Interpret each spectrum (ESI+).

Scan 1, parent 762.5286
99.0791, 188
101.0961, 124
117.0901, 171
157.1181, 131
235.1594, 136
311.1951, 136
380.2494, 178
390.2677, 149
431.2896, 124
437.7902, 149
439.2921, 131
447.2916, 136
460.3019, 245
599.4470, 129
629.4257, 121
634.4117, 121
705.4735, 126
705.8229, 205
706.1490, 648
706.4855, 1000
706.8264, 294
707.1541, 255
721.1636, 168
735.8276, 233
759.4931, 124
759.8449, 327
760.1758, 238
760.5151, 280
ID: Ion formula probably C40H77NO10P+. This scan alone may not settle the call. RT = 9.9 min

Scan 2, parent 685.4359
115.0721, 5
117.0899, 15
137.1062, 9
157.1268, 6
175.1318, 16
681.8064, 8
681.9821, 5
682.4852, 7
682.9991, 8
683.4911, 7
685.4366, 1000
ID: Composition C42H63NaO4P+; not identified further. Another ion of the same compound would help confirm this. RT = 10.0 min

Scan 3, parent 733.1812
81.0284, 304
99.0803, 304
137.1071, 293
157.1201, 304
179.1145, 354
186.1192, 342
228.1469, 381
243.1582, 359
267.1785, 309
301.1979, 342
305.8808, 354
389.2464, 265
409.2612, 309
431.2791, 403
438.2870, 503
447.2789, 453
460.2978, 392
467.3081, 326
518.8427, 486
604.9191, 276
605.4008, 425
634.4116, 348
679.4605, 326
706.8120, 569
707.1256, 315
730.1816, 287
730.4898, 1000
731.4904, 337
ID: Fragments with one fitting formula: 137.1071 C8H13N2+, 99.0803 C6H11O+. RT = 10.1 min

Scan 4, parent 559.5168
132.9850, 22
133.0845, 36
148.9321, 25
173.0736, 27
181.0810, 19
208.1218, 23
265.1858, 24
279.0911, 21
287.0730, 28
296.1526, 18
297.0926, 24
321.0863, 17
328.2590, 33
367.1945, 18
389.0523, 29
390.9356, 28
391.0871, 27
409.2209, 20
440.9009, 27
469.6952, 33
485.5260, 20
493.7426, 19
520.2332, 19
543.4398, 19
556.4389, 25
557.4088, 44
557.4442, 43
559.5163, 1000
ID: Ion formula probably C34H68N2NaO2+. Another ion of the same compound would help confirm this. RT = 10.3 min

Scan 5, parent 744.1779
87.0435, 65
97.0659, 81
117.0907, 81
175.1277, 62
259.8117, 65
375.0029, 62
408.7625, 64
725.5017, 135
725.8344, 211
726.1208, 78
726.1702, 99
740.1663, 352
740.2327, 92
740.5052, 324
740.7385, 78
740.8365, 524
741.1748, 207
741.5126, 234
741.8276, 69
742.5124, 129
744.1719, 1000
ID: Fragments with one fitting formula: 117.0907 C6H13O2+, 87.0435 C4H7O2+. RT = 10.4 min
